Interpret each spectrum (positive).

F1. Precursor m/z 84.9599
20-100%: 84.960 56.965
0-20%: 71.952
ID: Reads as inorganic or metal-containing ion. A better scan would help confirm this. (p = 0.78). RT = 658 s Energy setting: 30.

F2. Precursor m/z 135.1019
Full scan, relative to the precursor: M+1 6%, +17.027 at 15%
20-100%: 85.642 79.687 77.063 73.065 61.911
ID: Ion C6H15O3+, likely [M+H]+ of C6H14O3; structure open. Much of the strong signal is not assigned to this ion. RT = 656 s Energy setting: 30.

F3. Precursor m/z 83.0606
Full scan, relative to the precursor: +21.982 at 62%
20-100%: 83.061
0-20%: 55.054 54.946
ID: The ion is C4H7N2+. A better scan would help confirm this. RT = 650 s Energy setting: 30.

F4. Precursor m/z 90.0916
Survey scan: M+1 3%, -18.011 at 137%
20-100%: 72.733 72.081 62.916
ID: Ion C4H12NO+, likely [M+H]+ of C4H11NO; structure open. RT = 646 s Energy setting: 30.

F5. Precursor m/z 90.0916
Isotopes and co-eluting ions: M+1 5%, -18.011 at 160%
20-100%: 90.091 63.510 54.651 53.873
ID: The ion is C4H12NO+. A better scan would help confirm this. Much of the strong signal is not assigned to this ion. RT = 643 s Energy setting: 30.

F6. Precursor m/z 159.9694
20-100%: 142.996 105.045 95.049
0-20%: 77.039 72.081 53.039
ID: Formula: undetermined. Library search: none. The spectrum may be mixed. RT = 651 s Energy setting: 30.

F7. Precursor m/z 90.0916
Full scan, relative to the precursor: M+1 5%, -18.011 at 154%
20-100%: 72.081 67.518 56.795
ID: The ion is C4H12NO+. A better scan would help confirm this. RT = 650 s Energy setting: 30.

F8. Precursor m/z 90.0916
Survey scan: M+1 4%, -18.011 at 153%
20-100%: 90.092 [C4H12NO+ (precursor)] 72.081 [C4H10N+] 53.065
ID: Tentatively Dimethylethanolamine, CN(C)CCO (C4H11NO, [M+H]+). A better scan would help confirm this. (p = 0.57). RT = 656 s Energy setting: 30.
Structure candidates for C4H11NO [M+H]+, most likely first: 57% Dimethylethanolamine, CN(C)CCO | 10% 2-(ethylamino)ethanol, CCNCCO | 33% something else

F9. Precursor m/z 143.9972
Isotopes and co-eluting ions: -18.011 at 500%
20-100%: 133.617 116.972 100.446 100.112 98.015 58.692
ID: Reads as inorganic or metal-containing ion. A better scan would help confirm this. (p = 0.78). RT = 654 s Energy setting: 30.

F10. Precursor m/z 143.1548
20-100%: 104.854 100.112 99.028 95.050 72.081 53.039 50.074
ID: The ion is C8H19N2+. Much of the strong signal is not assigned to this ion. The spectrum may be mixed. RT = 654 s Energy setting: 30.

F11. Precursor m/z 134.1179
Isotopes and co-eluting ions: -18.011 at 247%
20-100%: 72.081 [C4H10N+]
0-20%: 84.179
ID: Ion C6H16NO2+, likely [M+H]+ of C6H15NO2; structure open. A better scan would help confirm this. (p = 0.84). RT = 649 s Energy setting: 30.
Structure candidates for C6H15NO2 [M+H]+, most likely first: 14% 2-(2-(Dimethylamino)ethoxy)ethanol, CN(C)CCOCCO | 3% 2-(3-amino-2-methylpropoxy)ethanol, CC(CN)COCCO | 83% something else

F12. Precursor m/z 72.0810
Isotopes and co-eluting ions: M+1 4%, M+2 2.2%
20-100%: 72.081 [C4H10N+ (precursor)]
0-20%: 57.058 55.055 [C4H7+]
ID: The ion is C4H10N+. (p = 1.00). RT = 649 s Energy setting: 30.

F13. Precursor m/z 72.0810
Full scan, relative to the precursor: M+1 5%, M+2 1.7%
20-100%: 72.081 [C4H10N+ (precursor)]
0-20%: 57.058 55.055 [C4H7+]
ID: The ion is C4H10N+. (p = 1.00). RT = 659 s Energy setting: 30.

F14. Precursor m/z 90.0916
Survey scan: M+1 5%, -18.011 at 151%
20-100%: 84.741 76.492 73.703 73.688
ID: Best ion formula, uncertain: C4H12NO+. A better scan would help confirm this. Much of the strong signal is not assigned to this ion. RT = 653 s Energy setting: 30.

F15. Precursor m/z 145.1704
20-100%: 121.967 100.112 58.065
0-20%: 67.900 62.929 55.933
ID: Ion C8H21N2+, likely [M+H]+ of C8H20N2; structure open. Much of the strong signal is not assigned to this ion. The spectrum may be mixed. RT = 647 s Energy setting: 30.

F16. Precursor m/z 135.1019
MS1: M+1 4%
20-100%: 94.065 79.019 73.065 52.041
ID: Ion C6H15O3+, likely [M+H]+ of C6H14O3; structure open. Much of the strong signal is not assigned to this ion. RT = 645 s Energy setting: 30.

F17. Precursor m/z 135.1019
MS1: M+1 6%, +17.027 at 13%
20-100%: 73.065 [C4H9O+] 57.702
ID: Ion C6H15O3+, likely [M+H]+ of C6H14O3; structure open. Class: Organooxygen compounds. A better scan would help confirm this. (p = 0.75). RT = 652 s Energy setting: 30.
Structure candidates for C6H14O3 [M+H]+, most likely first: 29% 2-(2-Ethoxyethoxy)ethanol, CCOCCOCCO | 6% 1-methoxy-2-(methoxymethoxy)propane, COCOC(C)COC | 65% something else

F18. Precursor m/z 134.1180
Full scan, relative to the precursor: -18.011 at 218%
20-100%: 72.081 [C4H10N+]
0-20%: 72.983 66.484
ID: Ion C6H16NO2+, likely [M+H]+ of C6H15NO2; structure open. A better scan would help confirm this. (p = 0.83). RT = 653 s Energy setting: 30.
Structure candidates for C6H15NO2 [M+H]+, most likely first: 18% 2-(2-(Dimethylamino)ethoxy)ethanol, CN(C)CCOCCO | 4% 2-(3-amino-2-methylpropoxy)ethanol, CC(CN)COCCO | 78% something else

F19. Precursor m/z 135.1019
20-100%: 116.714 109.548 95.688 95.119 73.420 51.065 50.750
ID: Best ion formula, uncertain: C6H15O3+. A better scan would help confirm this. Much of the strong signal is not assigned to this ion. RT = 659 s Energy setting: 30.

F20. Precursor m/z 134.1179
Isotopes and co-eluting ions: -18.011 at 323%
20-100%: 72.081 [C4H10N+]
0-20%: 123.308 74.833 63.727 63.442 53.288
ID: Ion C6H16NO2+, likely [M+H]+ of C6H15NO2; structure open. A better scan would help confirm this. (p = 0.83). RT = 657 s Energy setting: 30.
Structure candidates for C6H15NO2 [M+H]+, most likely first: 18% 2-(2-(Dimethylamino)ethoxy)ethanol, CN(C)CCOCCO | 4% 2-(3-amino-2-methylpropoxy)ethanol, CC(CN)COCCO | 78% something else

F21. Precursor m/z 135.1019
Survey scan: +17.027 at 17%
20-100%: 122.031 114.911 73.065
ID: Ion C6H15O3+, likely [M+H]+ of C6H14O3; structure open. Much of the strong signal is not assigned to this ion. RT = 648 s Energy setting: 30.

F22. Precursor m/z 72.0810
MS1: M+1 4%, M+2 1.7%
20-100%: 72.081 [C4H10N+ (precursor)]
0-20%: 57.058 55.055 [C4H7+]
ID: The ion is C4H10N+. (p = 1.00). RT = 652 s Energy setting: 30.

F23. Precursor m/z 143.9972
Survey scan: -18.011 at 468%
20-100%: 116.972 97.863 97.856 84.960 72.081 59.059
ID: Reads as inorganic or metal-containing ion. (p = 0.65). RT = 643 s Energy setting: 30.

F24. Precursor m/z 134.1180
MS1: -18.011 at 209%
20-100%: 72.081 [C4H10N+]
0-20%: 122.223 92.611 63.984 50.620 50.450
ID: Ion C6H16NO2+, likely [M+H]+ of C6H15NO2; structure open. A better scan would help confirm this. (p = 0.74). RT = 645 s Energy setting: 30.
Structure candidates for C6H15NO2 [M+H]+, most likely first: 17% 2-(2-(Dimethylamino)ethoxy)ethanol, CN(C)CCOCCO | 4% 2-(3-amino-2-methylpropoxy)ethanol, CC(CN)COCCO | 79% something else

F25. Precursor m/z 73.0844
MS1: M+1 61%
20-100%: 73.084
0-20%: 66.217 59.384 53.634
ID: The ion is C4H10N+. What was isolated is the M+1 isotope of that ion. RT = 646 s Energy setting: 30.

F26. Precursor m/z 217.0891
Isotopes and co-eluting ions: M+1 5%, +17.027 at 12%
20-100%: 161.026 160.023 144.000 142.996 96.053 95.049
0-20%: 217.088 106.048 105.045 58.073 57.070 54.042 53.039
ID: Likely magnesium adduct ion: MgC4H16N3O4Na+. (p = 0.55). RT = 652 s Energy setting: 30.

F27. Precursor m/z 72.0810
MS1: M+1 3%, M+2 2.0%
20-100%: 72.081 [C4H10N+ (precursor)]
0-20%: 57.058 55.055 [C4H7+]
ID: The ion is C4H10N+. (p = 1.00). RT = 656 s Energy setting: 30.

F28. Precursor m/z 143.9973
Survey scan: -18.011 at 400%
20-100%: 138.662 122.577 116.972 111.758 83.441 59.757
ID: Reads as inorganic or metal-containing ion. A better scan would help confirm this. (p = 0.78). RT = 657 s Energy setting: 30.

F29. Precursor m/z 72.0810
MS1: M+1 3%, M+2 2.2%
20-100%: 72.081 [C4H10N+ (precursor)]
0-20%: 57.058 55.055 [C4H7+]
ID: The ion is C4H10N+. (p = 1.00). RT = 646 s Energy setting: 30.

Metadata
Mass spectrometer: Thermo Q Exactive Plus Orbitrap
Run type: pooled QC
Method: HILIC, positive mode
This injection: material: Jejunum
Dataset: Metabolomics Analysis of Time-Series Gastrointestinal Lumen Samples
